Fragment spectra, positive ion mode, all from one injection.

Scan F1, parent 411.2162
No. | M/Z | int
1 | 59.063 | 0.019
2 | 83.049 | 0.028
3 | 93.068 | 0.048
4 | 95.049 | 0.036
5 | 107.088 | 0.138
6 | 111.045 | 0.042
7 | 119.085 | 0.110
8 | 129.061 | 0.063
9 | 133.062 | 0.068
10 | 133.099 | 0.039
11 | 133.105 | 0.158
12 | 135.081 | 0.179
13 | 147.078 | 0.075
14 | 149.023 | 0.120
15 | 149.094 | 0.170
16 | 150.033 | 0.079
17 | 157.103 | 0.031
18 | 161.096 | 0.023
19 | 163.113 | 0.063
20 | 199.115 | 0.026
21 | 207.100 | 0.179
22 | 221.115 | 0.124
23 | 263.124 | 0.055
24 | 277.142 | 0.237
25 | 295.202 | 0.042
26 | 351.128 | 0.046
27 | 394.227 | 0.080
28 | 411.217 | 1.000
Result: Low-mass fragments fit 119.085 C9H11+, 111.045 C6H7O2+. Formula: undetermined. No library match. Elutes at 1.5 min.

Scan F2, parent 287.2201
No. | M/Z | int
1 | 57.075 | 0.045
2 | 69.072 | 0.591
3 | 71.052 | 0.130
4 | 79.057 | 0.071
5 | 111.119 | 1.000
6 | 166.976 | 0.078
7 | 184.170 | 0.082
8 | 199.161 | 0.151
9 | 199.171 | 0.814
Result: Composition C16H31O4+; not identified further. This ion alone may not settle the call. Much of the strong signal is not assigned to this ion. Elutes at 1.7 min.

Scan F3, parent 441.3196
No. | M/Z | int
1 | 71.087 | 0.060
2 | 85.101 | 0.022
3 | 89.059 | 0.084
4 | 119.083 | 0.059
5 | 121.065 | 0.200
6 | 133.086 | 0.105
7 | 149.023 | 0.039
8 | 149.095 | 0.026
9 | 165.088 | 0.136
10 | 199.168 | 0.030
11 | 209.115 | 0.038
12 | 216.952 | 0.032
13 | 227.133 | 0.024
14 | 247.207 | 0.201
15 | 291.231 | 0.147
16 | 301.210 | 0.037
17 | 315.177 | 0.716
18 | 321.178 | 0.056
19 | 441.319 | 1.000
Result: Composition C25H45O6+; not identified further. This scan alone may not settle the call. Elutes at 1.6 min.

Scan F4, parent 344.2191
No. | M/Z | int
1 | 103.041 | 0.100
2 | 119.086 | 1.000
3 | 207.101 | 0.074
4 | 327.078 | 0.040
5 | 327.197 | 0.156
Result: Low-mass fragments fit 119.086 C9H11+. Candidate ion formulas, none certain: C21H30NO3+ (score 0.32, explains 69%). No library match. Elutes at 1.6 min.

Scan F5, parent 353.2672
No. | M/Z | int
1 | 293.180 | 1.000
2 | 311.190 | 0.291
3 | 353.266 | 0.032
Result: Composition C21H37O4+; not identified further. This ion alone may not settle the call. Much of the strong signal is not assigned to this ion. Elutes at 1.6 min.

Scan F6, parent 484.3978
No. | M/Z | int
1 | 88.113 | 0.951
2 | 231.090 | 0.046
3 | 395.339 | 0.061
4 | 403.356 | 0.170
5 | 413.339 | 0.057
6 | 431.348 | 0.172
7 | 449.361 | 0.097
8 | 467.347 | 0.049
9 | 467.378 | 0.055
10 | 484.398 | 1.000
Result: Best ion formula, uncertain: C28H54NO5+. This scan alone may not settle the call. Elutes at 1.6 min.
Annotated peaks: 484.398 C28H54NO5+ (precursor); 449.361 C28H49O4+ (H2O + NH3 lost); 413.339 C28H45O2+ (H9NO3 lost); 403.356 C27H47O2+ (CH7NO3 lost); 88.113 C5H14N+

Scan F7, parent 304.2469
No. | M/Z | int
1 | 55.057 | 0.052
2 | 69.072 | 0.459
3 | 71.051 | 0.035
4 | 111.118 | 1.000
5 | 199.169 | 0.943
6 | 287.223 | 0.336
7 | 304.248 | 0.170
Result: [M+NH4]+ of C16H30O4, probably 2,2,4-Trimethyl-1,3-pentadienol diisobutyrate, CC(C)C(=O)OCC(C)(C)C(OC(=O)C(C)C)C(C)C. Likely class: Carboxylic acids and derivatives. Elutes at 1.7 min.
Annotated peaks: 304.248 C16H34NO4+ (precursor); 287.223 C16H31O4+ (NH3 lost); 199.169 C12H23O2+; 111.118 C8H15+
Ranked candidates for C16H30O4 [M+NH4]+: 2,2,4-Trimethyl-1,3-pentadienol diisobutyrate, CC(C)C(=O)OCC(C)(C)C(OC(=O)C(C)C)C(C)C, p=0.89; something else, p=0.11

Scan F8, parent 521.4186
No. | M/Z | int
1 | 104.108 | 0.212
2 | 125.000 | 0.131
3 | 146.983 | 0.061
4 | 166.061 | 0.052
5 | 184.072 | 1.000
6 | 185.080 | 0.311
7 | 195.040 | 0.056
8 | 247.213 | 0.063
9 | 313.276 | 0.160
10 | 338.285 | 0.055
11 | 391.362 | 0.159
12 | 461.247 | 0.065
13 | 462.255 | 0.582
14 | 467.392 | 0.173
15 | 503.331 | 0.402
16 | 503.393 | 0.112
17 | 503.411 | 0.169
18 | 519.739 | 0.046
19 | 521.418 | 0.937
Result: Neutral losses: H2O to 503.411. Low-mass fragments fit 104.108 C5H14NO+. Commonly read as 104.108 (choline), though other structures fit. Formula: undetermined. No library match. Elutes at 1.6 min.

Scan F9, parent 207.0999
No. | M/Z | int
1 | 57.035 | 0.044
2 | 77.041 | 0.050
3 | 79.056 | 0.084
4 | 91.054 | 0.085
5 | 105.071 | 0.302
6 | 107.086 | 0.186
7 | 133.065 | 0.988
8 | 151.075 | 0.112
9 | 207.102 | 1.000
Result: Best ion formula, uncertain: C12H15O3+. This scan alone may not settle the call. Elutes at 1.6 min.
Annotated peaks: 207.102 C12H15O3+ (precursor); 151.075 C9H11O2+ (C3H4O lost); 133.065 C9H9O+ (C3H6O2 lost); 107.086 C8H11+; 91.054 C7H7+

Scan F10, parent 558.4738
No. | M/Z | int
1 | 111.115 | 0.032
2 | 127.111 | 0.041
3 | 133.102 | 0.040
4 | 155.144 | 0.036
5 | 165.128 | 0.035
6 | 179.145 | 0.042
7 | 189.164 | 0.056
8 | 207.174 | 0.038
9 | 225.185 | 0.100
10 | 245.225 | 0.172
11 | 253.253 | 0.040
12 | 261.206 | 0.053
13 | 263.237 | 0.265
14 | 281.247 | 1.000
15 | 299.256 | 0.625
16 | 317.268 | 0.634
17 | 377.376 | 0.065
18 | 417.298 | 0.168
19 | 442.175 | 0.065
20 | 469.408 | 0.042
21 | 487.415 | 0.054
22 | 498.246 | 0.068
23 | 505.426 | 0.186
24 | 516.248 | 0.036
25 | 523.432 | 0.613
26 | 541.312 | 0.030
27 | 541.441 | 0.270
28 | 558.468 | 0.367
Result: Best ion formula, uncertain: C32H64NO6+. Elutes at 1.9 min.
Annotated peaks: 558.468 C32H64NO6+ (precursor); 505.426 C32H57O4+ (2 H2O + NH3 lost); 487.415 C32H55O3+ (H9NO3 lost); 377.376 C26H49O+; 317.268 C18H37O4+; 281.247 C18H33O2+; 263.237 C18H31O+; 261.206 C14H29O4+; 253.253 C17H33O+; 225.185 C14H25O2+; 189.164 C14H21+

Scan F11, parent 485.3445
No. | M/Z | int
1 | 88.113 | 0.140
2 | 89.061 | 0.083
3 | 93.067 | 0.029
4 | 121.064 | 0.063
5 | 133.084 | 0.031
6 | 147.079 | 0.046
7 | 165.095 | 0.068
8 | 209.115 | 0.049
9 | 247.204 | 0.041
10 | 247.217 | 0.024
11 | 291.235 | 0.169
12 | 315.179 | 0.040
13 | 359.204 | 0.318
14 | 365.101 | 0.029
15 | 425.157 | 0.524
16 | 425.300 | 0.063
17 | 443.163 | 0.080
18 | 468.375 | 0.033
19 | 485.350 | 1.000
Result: Composition C27H49O7+; not identified further. This scan alone may not settle the call. Elutes at 1.5 min.

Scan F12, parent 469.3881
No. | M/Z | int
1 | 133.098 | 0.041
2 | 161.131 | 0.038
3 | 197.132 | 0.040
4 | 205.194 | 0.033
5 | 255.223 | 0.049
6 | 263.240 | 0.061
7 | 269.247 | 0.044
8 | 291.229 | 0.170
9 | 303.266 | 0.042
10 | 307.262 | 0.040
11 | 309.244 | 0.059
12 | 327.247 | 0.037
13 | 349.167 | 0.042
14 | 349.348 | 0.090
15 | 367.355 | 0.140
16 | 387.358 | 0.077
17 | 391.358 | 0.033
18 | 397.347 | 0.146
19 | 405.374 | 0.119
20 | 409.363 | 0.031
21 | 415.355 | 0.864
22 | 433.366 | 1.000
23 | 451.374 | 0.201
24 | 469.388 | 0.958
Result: Ion C28H53O5+, likely [M+H]+ of C28H52O5; structure open. Elutes at 1.5 min.
Annotated peaks: 469.388 C28H53O5+ (precursor); 433.366 C28H49O3+ (2 H2O lost); 415.355 C28H47O2+ (3 H2O lost); 405.374 C27H49O2+ (CH2O2 + H2O lost); 397.347 C28H45O+ (H8O4 lost); 349.348 C24H45O+; 309.244 C19H33O3+; 307.262 C20H35O2+; 269.247 C17H33O2+; 197.132 C15H17+

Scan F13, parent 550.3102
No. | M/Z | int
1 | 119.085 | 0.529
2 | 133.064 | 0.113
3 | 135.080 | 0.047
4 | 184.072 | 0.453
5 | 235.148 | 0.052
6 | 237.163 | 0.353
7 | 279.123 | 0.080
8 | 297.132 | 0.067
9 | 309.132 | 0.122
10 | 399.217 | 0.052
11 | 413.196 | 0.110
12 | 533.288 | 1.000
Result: Neutral losses: NH3 to 533.288. Low-mass fragments fit 119.085 C9H11+. Formula: undetermined. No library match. Elutes at 1.8 min.

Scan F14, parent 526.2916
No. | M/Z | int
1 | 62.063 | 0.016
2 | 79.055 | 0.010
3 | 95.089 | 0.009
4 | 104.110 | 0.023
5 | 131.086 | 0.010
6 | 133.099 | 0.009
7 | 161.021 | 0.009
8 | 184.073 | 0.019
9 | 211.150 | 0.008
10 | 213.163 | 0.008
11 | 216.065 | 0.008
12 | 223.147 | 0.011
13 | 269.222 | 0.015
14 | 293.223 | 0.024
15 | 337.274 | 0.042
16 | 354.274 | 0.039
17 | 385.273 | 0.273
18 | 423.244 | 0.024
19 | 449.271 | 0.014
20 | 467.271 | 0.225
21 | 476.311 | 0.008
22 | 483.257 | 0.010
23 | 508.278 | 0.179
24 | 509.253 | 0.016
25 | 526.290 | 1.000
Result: Composition C27H45NO7P+; not identified further. This scan alone may not settle the call. Elutes at 1.4 min.

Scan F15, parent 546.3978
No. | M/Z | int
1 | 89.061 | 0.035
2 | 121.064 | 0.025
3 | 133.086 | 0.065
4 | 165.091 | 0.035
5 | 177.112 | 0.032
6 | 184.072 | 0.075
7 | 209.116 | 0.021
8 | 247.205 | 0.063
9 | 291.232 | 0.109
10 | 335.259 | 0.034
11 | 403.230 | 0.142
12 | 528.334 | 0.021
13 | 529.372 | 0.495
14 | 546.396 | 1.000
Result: Neutral losses: NH3 to 529.372. Low-mass fragments fit 89.061 C4H9O2+. Formula: undetermined. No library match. Elutes at 1.4 min.

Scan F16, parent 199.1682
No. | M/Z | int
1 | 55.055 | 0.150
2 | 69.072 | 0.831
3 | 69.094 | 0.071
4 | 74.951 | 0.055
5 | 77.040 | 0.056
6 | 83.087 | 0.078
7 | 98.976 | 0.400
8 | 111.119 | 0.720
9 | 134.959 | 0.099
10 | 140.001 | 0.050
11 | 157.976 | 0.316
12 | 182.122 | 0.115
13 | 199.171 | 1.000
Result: Best ion formula, uncertain: C12H23O2+. This spectrum alone may not be enough to confirm it. Much of the strong signal is not assigned to this ion. Elutes at 1.7 min.

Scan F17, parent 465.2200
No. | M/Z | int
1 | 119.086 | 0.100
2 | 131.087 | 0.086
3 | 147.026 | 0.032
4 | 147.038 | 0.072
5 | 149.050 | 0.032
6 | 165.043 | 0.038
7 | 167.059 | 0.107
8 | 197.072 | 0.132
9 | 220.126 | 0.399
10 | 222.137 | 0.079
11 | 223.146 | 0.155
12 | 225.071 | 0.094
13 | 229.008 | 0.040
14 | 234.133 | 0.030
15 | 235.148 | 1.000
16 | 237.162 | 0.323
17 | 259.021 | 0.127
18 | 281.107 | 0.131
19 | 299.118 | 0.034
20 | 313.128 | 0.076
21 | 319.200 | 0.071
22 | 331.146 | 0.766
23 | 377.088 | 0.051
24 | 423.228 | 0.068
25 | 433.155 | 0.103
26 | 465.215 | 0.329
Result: Low-mass fragments fit 131.087 C10H11+, 119.086 C9H11+. Formula: undetermined. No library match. Elutes at 1.9 min.

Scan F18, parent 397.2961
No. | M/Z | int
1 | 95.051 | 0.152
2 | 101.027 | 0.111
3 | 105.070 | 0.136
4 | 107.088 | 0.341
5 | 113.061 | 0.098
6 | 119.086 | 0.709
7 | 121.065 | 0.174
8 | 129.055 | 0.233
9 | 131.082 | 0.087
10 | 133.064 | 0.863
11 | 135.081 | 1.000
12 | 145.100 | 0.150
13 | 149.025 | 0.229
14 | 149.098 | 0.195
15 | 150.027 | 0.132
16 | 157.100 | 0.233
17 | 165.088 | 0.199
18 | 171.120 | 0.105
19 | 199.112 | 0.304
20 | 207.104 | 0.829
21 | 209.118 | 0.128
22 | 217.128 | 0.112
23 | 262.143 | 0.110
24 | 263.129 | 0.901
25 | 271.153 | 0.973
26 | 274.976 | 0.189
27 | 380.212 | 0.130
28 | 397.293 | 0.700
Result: Best ion formula, uncertain: C23H41O5+. This scan alone may not settle the call. Elutes at 1.5 min.

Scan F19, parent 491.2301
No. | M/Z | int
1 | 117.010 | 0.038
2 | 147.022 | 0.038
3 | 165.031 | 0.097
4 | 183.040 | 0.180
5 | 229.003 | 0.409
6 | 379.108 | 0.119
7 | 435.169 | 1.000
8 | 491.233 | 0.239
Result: Best ion formula, uncertain: C23H41O7P2+. Likely class: Benzene and substituted derivatives. Elutes at 1.9 min.
Annotated peaks: 491.233 C23H41O7P2+ (precursor); 435.169 C19H33O7P2+ (C4H8 lost); 379.108 C15H25O7P2+; 229.003 C5H11O6P2+; 165.031 C5H10O4P+

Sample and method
Sample origin: Homo sapiens
Material: plasma
Clinical group: metabolic syndrome
Time: visit 4
Project: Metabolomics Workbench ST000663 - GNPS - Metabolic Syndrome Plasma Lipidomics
